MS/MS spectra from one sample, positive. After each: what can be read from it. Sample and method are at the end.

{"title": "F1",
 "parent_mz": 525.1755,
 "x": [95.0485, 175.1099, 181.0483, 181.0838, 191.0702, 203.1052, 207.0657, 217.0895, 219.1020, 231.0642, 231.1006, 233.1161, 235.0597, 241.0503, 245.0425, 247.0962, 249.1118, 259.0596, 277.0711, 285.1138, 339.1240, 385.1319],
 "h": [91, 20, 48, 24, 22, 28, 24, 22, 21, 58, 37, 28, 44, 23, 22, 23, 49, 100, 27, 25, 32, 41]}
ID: Ion formula probably C28H29O10+. Confidence 0.59. Eluted at 3.8 min.
Peak assignments: 339.1240 = C20H19O5+; 277.0711 = C14H13O6+; 259.0596 = C14H11O5+; 249.1118 = C14H17O4+; 247.0962 = C14H15O4+; 245.0425 = C13H9O5+; 241.0503 = C14H9O4+; 235.0597 = C12H11O5+; 233.1161 = C14H17O3+; 231.1006 = C14H15O3+; 231.0642 = C13H11O4+; 219.1020 = C13H15O3+; 207.0657 = C11H11O4+; 203.1052 = C13H15O2+; 191.0702 = C11H11O3+; 181.0483 = C9H9O4+; 175.1099 = C12H15O+; 95.0485 = C6H7O+

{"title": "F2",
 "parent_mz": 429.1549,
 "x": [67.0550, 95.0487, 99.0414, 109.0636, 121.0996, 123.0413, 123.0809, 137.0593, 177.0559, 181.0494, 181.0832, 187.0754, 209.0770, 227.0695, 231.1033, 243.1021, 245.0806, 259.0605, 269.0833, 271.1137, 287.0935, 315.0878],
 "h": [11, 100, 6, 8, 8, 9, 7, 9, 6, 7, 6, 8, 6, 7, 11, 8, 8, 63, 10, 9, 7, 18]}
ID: Ion formula probably C23H25O8+. Confidence 0.62. Eluted at 3.8 min.
Peak assignments: 259.0605 = C14H11O5+; 245.0806 = C14H13O4+; 243.1021 = C15H15O3+; 227.0695 = C14H11O3+; 187.0754 = C12H11O2+; 181.0494 = C9H9O4+; 121.0996 = C9H13+; 109.0636 = C7H9O+; 95.0487 = C6H7O+; 67.0550 = C5H7+

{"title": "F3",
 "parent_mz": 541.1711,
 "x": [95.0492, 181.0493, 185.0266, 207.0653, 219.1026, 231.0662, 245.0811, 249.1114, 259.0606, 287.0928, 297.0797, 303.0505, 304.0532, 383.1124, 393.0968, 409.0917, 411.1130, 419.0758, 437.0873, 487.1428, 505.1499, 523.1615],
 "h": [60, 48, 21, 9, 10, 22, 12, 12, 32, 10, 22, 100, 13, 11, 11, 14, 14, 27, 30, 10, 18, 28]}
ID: Ion formula probably C28H29O11+. This scan alone may not settle the call. Confidence 0.78. Eluted at 3.8 min.
Peak assignments: 523.1615 = C28H27O10+ (loss of H2O); 505.1499 = C28H25O9+ (loss of 2 H2O); 437.0873 = C23H17O9+; 409.0917 = C22H17O8+; 393.0968 = C22H17O7+; 383.1124 = C21H19O7+; 303.0505 = C15H11O7+; 297.0797 = C10H17O10+; 259.0606 = C14H11O5+; 249.1114 = C14H17O4+; 245.0811 = C14H13O4+; 207.0653 = C11H11O4+; 181.0493 = C9H9O4+; 95.0492 = C6H7O+

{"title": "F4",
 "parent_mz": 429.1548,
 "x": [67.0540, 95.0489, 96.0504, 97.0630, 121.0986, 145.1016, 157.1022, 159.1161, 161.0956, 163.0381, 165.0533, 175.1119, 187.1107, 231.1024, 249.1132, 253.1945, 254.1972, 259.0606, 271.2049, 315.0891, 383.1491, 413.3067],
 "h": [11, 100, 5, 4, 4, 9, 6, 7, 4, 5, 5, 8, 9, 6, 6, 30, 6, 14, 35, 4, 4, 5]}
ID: Ion formula probably C23H25O8+. Confidence 0.81. Eluted at 3.8 min.
Peak assignments: 383.1491 = C22H23O6+ (loss of CH2O2); 259.0606 = C14H11O5+; 231.1024 = C14H15O3+; 187.1107 = C13H15O+; 175.1119 = C12H15O+; 165.0533 = C9H9O3+; 163.0381 = C9H7O3+; 161.0956 = C11H13O+; 159.1161 = C12H15+; 145.1016 = C11H13+; 95.0489 = C6H7O+; 67.0540 = C5H7+

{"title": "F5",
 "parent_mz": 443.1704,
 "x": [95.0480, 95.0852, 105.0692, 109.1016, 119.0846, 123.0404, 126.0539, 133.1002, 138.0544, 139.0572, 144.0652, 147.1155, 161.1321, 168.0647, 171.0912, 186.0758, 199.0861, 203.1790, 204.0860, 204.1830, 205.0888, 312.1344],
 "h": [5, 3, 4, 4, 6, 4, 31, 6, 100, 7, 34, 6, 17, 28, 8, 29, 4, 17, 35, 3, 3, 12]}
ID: Fragments with one fitting formula: 161.1321 C12H17+, 144.0652 C6H10NO3+, 133.1002 C10H13+, 119.0846 C9H11+. No confident formula. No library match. Eluted at 3.8 min.

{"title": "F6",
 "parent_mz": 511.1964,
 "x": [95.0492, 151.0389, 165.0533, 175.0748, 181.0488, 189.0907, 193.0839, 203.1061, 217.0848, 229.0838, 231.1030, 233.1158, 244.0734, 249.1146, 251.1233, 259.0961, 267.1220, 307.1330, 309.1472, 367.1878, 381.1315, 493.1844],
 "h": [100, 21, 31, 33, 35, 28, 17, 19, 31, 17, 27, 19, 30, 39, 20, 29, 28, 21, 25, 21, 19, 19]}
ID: Ion formula probably C28H31O9+. Confidence 0.59. Eluted at 3.8 min.
Peak assignments: 493.1844 = C28H29O8+ (loss of H2O); 381.1315 = C22H21O6+; 367.1878 = C23H27O4+; 309.1472 = C20H21O3+; 307.1330 = C20H19O3+; 267.1220 = C14H19O5+; 259.0961 = C15H15O4+; 244.0734 = C14H12O4+•; 233.1158 = C14H17O3+; 229.0838 = C14H13O3+; 217.0848 = C13H13O3+; 203.1061 = C13H15O2+; 193.0839 = C11H13O3+; 189.0907 = C12H13O2+; 181.0488 = C9H9O4+; 175.0748 = C11H11O2+; 165.0533 = C9H9O3+; 151.0389 = C8H7O3+; 95.0492 = C6H7O+

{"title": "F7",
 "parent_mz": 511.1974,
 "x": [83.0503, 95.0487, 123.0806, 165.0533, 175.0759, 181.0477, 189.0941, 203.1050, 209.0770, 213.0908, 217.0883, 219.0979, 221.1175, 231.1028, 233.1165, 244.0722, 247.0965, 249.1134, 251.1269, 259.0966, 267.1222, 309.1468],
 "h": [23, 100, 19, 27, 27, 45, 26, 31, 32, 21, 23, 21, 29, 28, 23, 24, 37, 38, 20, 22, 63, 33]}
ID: Ion formula probably C28H31O9+. Confidence 0.57. Eluted at 3.8 min.
Peak assignments: 309.1468 = C20H21O3+; 267.1222 = C14H19O5+; 259.0966 = C15H15O4+; 251.1269 = C14H19O4+; 247.0965 = C14H15O4+; 244.0722 = C14H12O4+•; 233.1165 = C14H17O3+; 221.1175 = C13H17O3+; 213.0908 = C14H13O2+; 203.1050 = C13H15O2+; 181.0477 = C9H9O4+; 175.0759 = C11H11O2+; 165.0533 = C9H9O3+; 95.0487 = C6H7O+

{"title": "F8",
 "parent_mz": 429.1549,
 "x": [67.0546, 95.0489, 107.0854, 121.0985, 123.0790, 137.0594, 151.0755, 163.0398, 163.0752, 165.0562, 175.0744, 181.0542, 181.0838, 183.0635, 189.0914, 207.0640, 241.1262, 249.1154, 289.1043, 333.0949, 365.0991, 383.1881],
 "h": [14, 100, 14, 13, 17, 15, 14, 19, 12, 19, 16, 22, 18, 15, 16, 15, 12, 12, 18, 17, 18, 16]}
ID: Ion formula probably C23H25O8+. Confidence 0.57. Eluted at 3.8 min.
Peak assignments: 365.0991 = C21H17O6+ (loss of C2H8O2); 333.0949 = C17H17O7+ (loss of C6H8O); 289.1043 = C16H17O5+; 207.0640 = C11H11O4+; 189.0914 = C12H13O2+; 183.0635 = C9H11O4+; 175.0744 = C11H11O2+; 163.0752 = C10H11O2+; 151.0755 = C9H11O2+; 107.0854 = C8H11+; 95.0489 = C6H7O+; 67.0546 = C5H7+

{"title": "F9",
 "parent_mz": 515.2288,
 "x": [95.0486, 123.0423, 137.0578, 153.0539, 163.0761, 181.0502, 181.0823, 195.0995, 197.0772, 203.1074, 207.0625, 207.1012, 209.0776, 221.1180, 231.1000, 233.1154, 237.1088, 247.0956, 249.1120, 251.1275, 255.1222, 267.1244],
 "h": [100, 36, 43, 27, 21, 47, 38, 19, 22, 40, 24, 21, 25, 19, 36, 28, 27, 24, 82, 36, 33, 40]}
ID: Ion formula probably C28H35O9+. Confidence 0.59. Eluted at 3.9 min.
Peak assignments: 255.1222 = C13H19O5+; 251.1275 = C14H19O4+; 249.1120 = C14H17O4+; 247.0956 = C14H15O4+; 233.1154 = C14H17O3+; 231.1000 = C14H15O3+; 221.1180 = C13H17O3+; 207.1012 = C12H15O3+; 203.1074 = C13H15O2+; 195.0995 = C11H15O3+; 181.0502 = C9H9O4+; 153.0539 = C8H9O3+; 95.0486 = C6H7O+

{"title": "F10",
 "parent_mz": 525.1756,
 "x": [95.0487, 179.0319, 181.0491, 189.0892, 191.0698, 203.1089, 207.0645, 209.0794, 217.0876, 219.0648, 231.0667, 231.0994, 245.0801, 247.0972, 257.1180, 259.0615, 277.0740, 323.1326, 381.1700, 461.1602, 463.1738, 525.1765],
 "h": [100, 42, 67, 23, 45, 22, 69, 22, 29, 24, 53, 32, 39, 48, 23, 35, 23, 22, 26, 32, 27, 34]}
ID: Neutral losses: CH2O2 + H2O to 461.1602. Tentative formulas, best first: C20H33N2O12S+ (score 0.21, explains 100%). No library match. Eluted at 3.9 min.

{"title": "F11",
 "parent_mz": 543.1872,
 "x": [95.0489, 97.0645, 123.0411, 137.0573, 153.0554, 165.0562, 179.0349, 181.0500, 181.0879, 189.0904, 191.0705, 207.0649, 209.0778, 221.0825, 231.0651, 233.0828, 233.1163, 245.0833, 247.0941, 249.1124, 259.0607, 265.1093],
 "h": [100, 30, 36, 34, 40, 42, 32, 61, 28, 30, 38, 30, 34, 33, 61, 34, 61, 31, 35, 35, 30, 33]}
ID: No confident formula. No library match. Eluted at 3.9 min.

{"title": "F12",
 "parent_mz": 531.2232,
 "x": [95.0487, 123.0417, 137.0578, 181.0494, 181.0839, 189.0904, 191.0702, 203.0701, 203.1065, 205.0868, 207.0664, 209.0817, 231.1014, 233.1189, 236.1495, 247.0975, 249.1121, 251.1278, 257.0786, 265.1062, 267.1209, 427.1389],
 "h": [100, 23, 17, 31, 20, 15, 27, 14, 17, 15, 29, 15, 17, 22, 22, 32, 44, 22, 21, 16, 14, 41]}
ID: Ion formula probably C28H35O10+. Confidence 0.82. Eluted at 3.9 min.
Peak assignments: 427.1389 = C23H23O8+; 267.1209 = C14H19O5+; 265.1062 = C14H17O5+; 257.0786 = C15H13O4+; 251.1278 = C14H19O4+; 249.1121 = C14H17O4+; 247.0975 = C14H15O4+; 231.1014 = C14H15O3+; 203.1065 = C13H15O2+; 203.0701 = C12H11O3+; 191.0702 = C11H11O3+; 189.0904 = C12H13O2+; 181.0839 = C10H13O3+; 181.0494 = C9H9O4+; 95.0487 = C6H7O+

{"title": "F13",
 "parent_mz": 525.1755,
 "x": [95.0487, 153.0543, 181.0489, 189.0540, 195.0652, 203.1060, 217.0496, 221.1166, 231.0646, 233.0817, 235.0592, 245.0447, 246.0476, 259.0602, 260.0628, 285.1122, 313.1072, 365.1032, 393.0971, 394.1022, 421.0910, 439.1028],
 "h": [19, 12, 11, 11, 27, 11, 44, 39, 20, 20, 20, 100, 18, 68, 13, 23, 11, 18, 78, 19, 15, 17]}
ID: Tentative formulas, best first: C28H29O10+ (score 0.47, explains 96%). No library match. Eluted at 3.9 min.

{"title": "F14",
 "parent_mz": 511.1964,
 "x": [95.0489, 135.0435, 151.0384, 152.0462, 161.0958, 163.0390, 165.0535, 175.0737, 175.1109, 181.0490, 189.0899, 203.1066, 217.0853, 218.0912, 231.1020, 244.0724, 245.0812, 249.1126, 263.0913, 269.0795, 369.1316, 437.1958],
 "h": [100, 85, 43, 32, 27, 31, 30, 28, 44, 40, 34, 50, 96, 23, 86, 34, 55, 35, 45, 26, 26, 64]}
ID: Likely formula C28H30O9 ([M+H]+, ion C28H31O9+). Confidence 0.83. Eluted at 4.0 min.
Peak assignments: 437.1958 = C26H29O6+ (loss of C2H2O3); 369.1316 = C21H21O6+; 269.0795 = C16H13O4+; 263.0913 = C14H15O5+; 249.1126 = C14H17O4+; 245.0812 = C14H13O4+; 244.0724 = C14H12O4+•; 231.1020 = C14H15O3+; 217.0853 = C13H13O3+; 203.1066 = C13H15O2+; 189.0899 = C12H13O2+; 181.0490 = C9H9O4+; 175.1109 = C12H15O+; 175.0737 = C11H11O2+; 165.0535 = C9H9O3+; 163.0390 = C9H7O3+; 161.0958 = C11H13O+; 152.0462 = C8H8O3+•; 151.0384 = C8H7O3+; 135.0435 = C8H7O2+; 95.0489 = C6H7O+

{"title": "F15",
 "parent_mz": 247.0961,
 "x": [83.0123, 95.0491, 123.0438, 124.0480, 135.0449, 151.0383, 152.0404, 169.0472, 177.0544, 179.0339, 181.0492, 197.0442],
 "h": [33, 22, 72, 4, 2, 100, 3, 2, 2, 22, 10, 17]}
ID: Likely formula C14H14O4 ([M+H]+, ion C14H15O4+). Confidence 0.87. Eluted at 4.0 min.
Peak assignments: 181.0492 = C9H9O4+ (loss of C5H6); 179.0339 = C9H7O4+ (loss of C5H8); 151.0383 = C8H7O3+ (loss of C6H8O); 95.0491 = C6H7O+; 83.0123 = C4H3O2+
Chance of each structure for C14H14O4 [M+H]+: CC=CC=CC(=O)C1=C(C)C(=O)C(O)=C(C)C1=O (0.07); CC=CC=CC(=O)c1cc(C=O)c(OC)cc1O (0.06); CC=CC=CC(=O)CC1=CC(=O)C(C)=C(O)C1=O (0.03); other (0.84)

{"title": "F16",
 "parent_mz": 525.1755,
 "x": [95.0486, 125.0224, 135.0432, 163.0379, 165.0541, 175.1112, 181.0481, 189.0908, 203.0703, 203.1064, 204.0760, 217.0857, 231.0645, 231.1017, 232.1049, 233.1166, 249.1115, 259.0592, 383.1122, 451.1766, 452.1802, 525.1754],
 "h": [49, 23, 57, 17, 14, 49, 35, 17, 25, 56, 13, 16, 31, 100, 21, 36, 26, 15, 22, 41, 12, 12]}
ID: Tentative formulas, best first: C28H29O10+ (score 0.38, explains 96%). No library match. Eluted at 4.0 min.

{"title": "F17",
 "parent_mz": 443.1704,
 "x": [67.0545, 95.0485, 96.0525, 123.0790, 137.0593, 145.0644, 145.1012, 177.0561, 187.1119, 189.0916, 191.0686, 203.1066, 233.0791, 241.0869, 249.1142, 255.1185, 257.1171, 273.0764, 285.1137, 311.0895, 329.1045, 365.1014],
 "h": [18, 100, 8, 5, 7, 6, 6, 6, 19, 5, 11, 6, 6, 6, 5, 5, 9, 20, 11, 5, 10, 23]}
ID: Ion formula probably C24H27O8+. Confidence 0.78. Eluted at 4.1 min.
Peak assignments: 365.1014 = C21H17O6+ (loss of C3H10O2); 311.0895 = C18H15O5+; 273.0764 = C15H13O5+; 257.1171 = C16H17O3+; 241.0869 = C15H13O3+; 233.0791 = C13H13O4+; 203.1066 = C13H15O2+; 191.0686 = C11H11O3+; 189.0916 = C12H13O2+; 187.1119 = C13H15O+; 145.1012 = C11H13+; 145.0644 = C10H9O+; 95.0485 = C6H7O+; 67.0545 = C5H7+

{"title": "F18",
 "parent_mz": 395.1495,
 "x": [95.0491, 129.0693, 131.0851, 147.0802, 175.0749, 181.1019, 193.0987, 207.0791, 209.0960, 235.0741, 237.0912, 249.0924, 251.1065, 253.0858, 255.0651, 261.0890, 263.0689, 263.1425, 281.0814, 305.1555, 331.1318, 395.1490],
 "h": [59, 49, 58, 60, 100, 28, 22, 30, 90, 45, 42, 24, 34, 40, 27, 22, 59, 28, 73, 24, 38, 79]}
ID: Ion formula probably C23H23O6+. Confidence 0.81. Eluted at 4.1 min.
Peak assignments: 395.1490 = C23H23O6+ (precursor); 331.1318 = C22H19O3+ (loss of CH2O2 + H2O); 281.0814 = C17H13O4+; 263.1425 = C19H19O+; 263.0689 = C17H11O3+; 261.0890 = C18H13O2+; 255.0651 = C15H11O4+; 253.0858 = C16H13O3+; 251.1065 = C17H15O2+; 237.0912 = C16H13O2+; 235.0741 = C16H11O2+; 209.0960 = C15H13O+; 207.0791 = C15H11O+; 181.1019 = C14H13+; 175.0749 = C11H11O2+; 147.0802 = C10H11O+; 131.0851 = C10H11+; 129.0693 = C10H9+; 95.0491 = C6H7O+

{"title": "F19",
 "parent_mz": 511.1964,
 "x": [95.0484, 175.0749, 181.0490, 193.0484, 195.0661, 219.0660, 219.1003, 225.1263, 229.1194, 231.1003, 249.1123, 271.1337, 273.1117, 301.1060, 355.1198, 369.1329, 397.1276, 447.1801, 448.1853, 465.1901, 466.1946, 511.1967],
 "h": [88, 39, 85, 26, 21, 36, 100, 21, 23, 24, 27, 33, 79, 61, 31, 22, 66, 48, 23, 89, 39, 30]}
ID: Likely formula C28H30O9 ([M+H]+, ion C28H31O9+). Confidence 0.73. Eluted at 4.1 min.
Peak assignments: 511.1967 = C28H31O9+ (precursor); 465.1901 = C27H29O7+ (loss of CH2O2); 447.1801 = C27H27O6+ (loss of CH2O2 + H2O); 397.1276 = C22H21O7+; 369.1329 = C21H21O6+; 301.1060 = C17H17O5+; 273.1117 = C16H17O4+; 271.1337 = C17H19O3+; 249.1123 = C14H17O4+; 231.1003 = C14H15O3+; 225.1263 = C16H17O+; 219.1003 = C13H15O3+; 219.0660 = C12H11O4+; 193.0484 = C10H9O4+; 181.0490 = C9H9O4+; 175.0749 = C11H11O2+; 95.0484 = C6H7O+
Chance of each structure for C28H30O9 [M+H]+: Physalin C, C=C1C(=O)OC2CC1(C)C1C(=O)C3(O)OC14C(O)(CCC1C3CC=C3CC=CC(=O)C31C)C(=O)OC24C (0.14); C=C1C(=O)OC2CC1(C)C1C(=O)C3(O)OC14C(O)(CCC1C3CC=C3C=CCC(=O)C31C)C(=O)OC24C (0.12); Physalin B, CC12C(=O)C=CCC1=CCC1C2CCC2(O)C(=O)OC3(C)C4CC5(C)C(COC16OC23C5C6=O)C(=O)O4 (0.09); other (0.65)

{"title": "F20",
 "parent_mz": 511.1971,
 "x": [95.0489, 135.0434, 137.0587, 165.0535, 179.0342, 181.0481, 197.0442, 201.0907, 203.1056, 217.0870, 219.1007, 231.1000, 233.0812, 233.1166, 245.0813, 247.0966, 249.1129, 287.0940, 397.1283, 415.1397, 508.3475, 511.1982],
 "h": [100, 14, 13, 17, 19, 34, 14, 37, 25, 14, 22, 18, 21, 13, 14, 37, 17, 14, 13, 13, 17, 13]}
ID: Ion formula probably C28H31O9+. Confidence 0.61. Eluted at 4.2 min.
Peak assignments: 511.1982 = C28H31O9+ (precursor); 415.1397 = C22H23O8+ (loss of C6H8O); 397.1283 = C22H21O7+; 249.1129 = C14H17O4+; 247.0966 = C14H15O4+; 245.0813 = C14H13O4+; 233.1166 = C14H17O3+; 233.0812 = C13H13O4+; 231.1000 = C14H15O3+; 219.1007 = C13H15O3+; 203.1056 = C13H15O2+; 201.0907 = C13H13O2+; 197.0442 = C9H9O5+; 181.0481 = C9H9O4+; 179.0342 = C9H7O4+; 165.0535 = C9H9O3+; 135.0434 = C8H7O2+; 95.0489 = C6H7O+

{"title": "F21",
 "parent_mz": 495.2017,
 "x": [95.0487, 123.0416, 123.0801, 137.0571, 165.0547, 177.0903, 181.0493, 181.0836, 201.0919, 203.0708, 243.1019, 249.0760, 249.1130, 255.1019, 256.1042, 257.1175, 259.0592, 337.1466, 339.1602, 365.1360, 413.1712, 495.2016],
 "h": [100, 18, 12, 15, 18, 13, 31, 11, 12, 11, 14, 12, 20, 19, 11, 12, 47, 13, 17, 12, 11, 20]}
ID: Tentative formulas, best first: C23H36NaO8S+ (score 0.46, explains 100%). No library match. Eluted at 4.2 min.

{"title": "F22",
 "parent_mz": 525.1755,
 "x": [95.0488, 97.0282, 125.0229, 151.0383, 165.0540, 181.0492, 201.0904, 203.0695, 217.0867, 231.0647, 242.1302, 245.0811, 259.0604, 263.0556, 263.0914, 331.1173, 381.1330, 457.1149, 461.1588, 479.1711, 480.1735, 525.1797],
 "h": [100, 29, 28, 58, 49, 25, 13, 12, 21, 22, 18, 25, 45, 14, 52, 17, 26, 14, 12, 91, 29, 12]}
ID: Ion formula probably C28H29O10+. Confidence 0.60. Eluted at 4.2 min.
Peak assignments: 525.1797 = C28H29O10+ (precursor); 479.1711 = C27H27O8+ (loss of CH2O2); 461.1588 = C27H25O7+ (loss of CH2O2 + H2O); 381.1330 = C22H21O6+; 331.1173 = C18H19O6+; 263.0914 = C14H15O5+; 263.0556 = C13H11O6+; 259.0604 = C14H11O5+; 245.0811 = C14H13O4+; 242.1302 = C16H18O2+•; 231.0647 = C13H11O4+; 217.0867 = C13H13O3+; 203.0695 = C12H11O3+; 201.0904 = C13H13O2+; 181.0492 = C9H9O4+; 165.0540 = C9H9O3+; 151.0383 = C8H7O3+; 125.0229 = C6H5O3+; 97.0282 = C5H5O2+; 95.0488 = C6H7O+

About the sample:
Source: Paraphoma fimeti
MS platform: impact HD
Preparation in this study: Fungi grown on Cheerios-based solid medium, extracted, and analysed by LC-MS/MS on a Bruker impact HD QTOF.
Medium: Cheerios-based medium
Material: fungal culture extract
Title: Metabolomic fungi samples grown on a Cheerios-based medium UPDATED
Tags: Metabolomic, fungi, Microbes, Cheerios
